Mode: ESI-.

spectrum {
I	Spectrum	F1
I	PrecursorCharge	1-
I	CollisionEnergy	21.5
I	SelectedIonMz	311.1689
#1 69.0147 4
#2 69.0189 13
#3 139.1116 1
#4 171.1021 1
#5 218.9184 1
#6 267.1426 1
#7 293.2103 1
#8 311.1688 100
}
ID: Tentative composition C17H27O3S-. This scan alone may not settle the call. RT 96 s.

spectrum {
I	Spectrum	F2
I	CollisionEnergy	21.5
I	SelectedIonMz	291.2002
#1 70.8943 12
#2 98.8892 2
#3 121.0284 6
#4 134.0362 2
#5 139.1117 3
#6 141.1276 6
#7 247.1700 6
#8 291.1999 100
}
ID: Composition C15H31O3S-; not identified further. This scan alone may not settle the call. RT 95 s.

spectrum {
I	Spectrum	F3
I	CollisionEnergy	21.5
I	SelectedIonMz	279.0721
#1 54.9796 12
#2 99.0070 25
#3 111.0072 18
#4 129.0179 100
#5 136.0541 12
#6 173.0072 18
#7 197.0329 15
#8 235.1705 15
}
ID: Tentative composition C10H15O9-. This scan alone may not settle the call. RT 97 s.

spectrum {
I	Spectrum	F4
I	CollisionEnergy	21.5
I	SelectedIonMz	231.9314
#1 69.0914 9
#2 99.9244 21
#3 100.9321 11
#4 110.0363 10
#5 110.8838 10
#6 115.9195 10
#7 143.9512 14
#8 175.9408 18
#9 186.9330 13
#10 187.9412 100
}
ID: Likely inorganic or metal-containing ion. RT 98 s.

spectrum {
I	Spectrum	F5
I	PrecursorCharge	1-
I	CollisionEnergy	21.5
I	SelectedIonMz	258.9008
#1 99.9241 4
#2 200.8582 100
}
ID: Likely inorganic or metal-containing ion. This scan alone may not settle the call. RT 97 s.

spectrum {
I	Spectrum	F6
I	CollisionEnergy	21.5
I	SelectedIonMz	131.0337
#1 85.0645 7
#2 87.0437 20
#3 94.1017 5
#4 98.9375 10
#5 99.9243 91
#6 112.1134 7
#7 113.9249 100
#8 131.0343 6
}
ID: Not annotated. The spectrum may be mixed. RT 96 s.

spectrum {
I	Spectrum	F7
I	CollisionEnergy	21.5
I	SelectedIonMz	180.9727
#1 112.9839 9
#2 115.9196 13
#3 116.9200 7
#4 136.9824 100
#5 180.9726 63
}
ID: Likely inorganic or metal-containing ion. RT 96 s.

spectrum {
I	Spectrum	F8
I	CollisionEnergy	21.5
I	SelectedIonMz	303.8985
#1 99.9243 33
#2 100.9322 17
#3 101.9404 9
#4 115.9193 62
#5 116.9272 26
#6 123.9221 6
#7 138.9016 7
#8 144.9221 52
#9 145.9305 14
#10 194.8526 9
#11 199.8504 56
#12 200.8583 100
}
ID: Likely inorganic or metal-containing ion. RT 99 s.

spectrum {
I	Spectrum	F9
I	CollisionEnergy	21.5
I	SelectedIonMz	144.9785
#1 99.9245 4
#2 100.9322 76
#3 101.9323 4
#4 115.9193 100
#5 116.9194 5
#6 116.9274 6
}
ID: Likely inorganic or metal-containing ion. The spectrum may be mixed. RT 97 s.

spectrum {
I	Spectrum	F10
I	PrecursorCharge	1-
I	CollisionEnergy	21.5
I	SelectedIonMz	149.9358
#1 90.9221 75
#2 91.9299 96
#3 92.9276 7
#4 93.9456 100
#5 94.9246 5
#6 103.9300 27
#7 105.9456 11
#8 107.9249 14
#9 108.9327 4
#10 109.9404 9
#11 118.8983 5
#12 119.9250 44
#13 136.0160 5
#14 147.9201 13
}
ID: Likely inorganic or metal-containing ion. RT 98 s.

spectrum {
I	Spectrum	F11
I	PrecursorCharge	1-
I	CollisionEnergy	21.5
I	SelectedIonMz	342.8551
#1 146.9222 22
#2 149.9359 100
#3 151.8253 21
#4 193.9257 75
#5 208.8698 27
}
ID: Likely inorganic or metal-containing ion. This scan alone may not settle the call. RT 99 s.

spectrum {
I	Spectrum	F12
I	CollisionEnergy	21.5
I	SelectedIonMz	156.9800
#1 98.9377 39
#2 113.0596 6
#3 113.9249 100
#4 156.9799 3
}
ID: Likely inorganic or metal-containing ion. RT 94 s.

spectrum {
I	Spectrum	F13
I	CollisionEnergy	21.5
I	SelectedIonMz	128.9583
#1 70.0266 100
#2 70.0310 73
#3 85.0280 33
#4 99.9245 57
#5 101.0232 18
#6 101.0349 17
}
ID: Likely inorganic or metal-containing ion. This scan alone may not settle the call. The spectrum may be mixed. RT 98 s.

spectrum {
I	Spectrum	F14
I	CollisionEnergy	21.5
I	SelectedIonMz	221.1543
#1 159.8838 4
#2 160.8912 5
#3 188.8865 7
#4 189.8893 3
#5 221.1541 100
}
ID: Composition C14H21O2-; not identified further. May be an in-source fragment. RT 94 s.

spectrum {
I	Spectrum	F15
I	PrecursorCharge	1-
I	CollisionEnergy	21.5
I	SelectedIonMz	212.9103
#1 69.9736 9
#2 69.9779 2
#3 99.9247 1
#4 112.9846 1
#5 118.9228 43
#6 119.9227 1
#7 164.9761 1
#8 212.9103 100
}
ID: Likely inorganic or metal-containing ion. RT 97 s.

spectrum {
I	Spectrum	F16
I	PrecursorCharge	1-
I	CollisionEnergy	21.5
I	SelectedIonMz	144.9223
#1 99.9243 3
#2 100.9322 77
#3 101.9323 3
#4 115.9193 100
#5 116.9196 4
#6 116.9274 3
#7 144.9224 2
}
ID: Likely inorganic or metal-containing ion. RT 95 s.

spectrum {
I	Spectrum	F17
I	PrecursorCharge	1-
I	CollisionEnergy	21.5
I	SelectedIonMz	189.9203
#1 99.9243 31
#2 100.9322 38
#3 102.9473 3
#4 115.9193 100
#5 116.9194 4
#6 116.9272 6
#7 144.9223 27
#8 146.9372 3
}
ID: Likely inorganic or metal-containing ion. RT 98 s.

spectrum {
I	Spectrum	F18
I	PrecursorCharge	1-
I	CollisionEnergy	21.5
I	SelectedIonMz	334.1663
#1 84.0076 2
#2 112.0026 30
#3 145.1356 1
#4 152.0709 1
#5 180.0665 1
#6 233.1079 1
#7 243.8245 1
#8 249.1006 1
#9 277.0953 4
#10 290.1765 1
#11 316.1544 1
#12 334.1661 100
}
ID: Tentative composition C18H24NO5-. RT 97 s.

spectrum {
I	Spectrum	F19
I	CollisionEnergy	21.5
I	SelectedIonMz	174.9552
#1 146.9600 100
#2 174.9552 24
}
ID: Likely inorganic or metal-containing ion. RT 94 s.

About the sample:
Organism or sample type: Solanum lycopersicum
Mass spectrometer: Thermo Q Exactive Plus Orbitrap
Extract: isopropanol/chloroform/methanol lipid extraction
Treatment: hypoxia (48 h waterlogging)
Material: roots
Strain: Moneymaker
Method: C30 reversed phase, negative mode
Title: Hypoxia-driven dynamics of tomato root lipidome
